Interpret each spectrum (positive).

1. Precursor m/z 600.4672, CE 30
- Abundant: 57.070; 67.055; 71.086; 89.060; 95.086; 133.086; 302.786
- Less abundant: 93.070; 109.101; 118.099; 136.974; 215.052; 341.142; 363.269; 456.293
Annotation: Tentatively Polidocanol, CCCCCCCCCCCCOCCOCCOCCOCCOCCOCCOCCOCCOCCO or a related isomer (C30H62O10, [M+NH4]+). Confidence 0.54. Elutes at 594 s.
Ranked candidates for C30H62O10 [M+NH4]+: Polidocanol, CCCCCCCCCCCCOCCOCCOCCOCCOCCOCCOCCOCCOCCO: 54%; not listed: 46%
Fragment ions: 57.070 C4H9+; 67.055 C5H7+; 71.086 C5H11+; 89.060 C4H9O2+; 93.070 C7H9+; 95.086 C7H11+; 109.101 C8H13+; 133.086 C6H13O3+

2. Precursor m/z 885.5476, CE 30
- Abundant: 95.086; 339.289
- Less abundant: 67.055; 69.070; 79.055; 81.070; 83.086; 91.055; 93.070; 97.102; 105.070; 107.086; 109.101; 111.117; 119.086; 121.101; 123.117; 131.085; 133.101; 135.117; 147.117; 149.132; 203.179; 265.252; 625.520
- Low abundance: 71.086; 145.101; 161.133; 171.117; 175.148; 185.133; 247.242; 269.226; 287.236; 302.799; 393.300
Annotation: The ion is C47H82O13P+. Confidence 0.99. Elutes at 593 s.
Fragment ions: 67.055 C5H7+; 69.070 C5H9+; 71.086 C5H11+; 79.055 C6H7+; 81.070 C6H9+; 83.086 C6H11+; 91.055 C7H7+; 93.070 C7H9+; 95.086 C7H11+; 97.102 C7H13+; 105.070 C8H9+; 107.086 C8H11+; 109.101 C8H13+; 111.117 C8H15+; 119.086 C9H11+; 121.101 C9H13+; 123.117 C9H15+; 131.085 C10H11+; 133.101 C10H13+; 135.117 C10H15+; 145.101 C11H13+; 147.117 C11H15+; 149.132 C11H17+; 161.133 C12H17+; 171.117 C13H15+; 175.148 C13H19+; 185.133 C14H17+; 203.179 C15H23+; 247.242 C18H31+; 269.226 C20H29+; 393.300 C24H41O4+; 625.520 C41H69O4+

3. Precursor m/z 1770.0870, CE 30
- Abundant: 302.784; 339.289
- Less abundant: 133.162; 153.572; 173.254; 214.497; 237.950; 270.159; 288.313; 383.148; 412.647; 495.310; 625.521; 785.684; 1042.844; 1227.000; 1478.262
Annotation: Best ion formula, uncertain: C94H163O26P2+. This ion alone may not settle the call. Some main peaks are unassigned, so the spectrum may be mixed. Elutes at 592 s.

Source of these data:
Acquired on: Thermo Q Exactive HF-X Orbitrap
Run type: pooled QC
Method: data-dependent MS2, positive mode
Sample: chromatography: Reversed phase; Thermo Accucore C30 (150 x 2.1mm,2.6um); material: Hep3B Cells
Data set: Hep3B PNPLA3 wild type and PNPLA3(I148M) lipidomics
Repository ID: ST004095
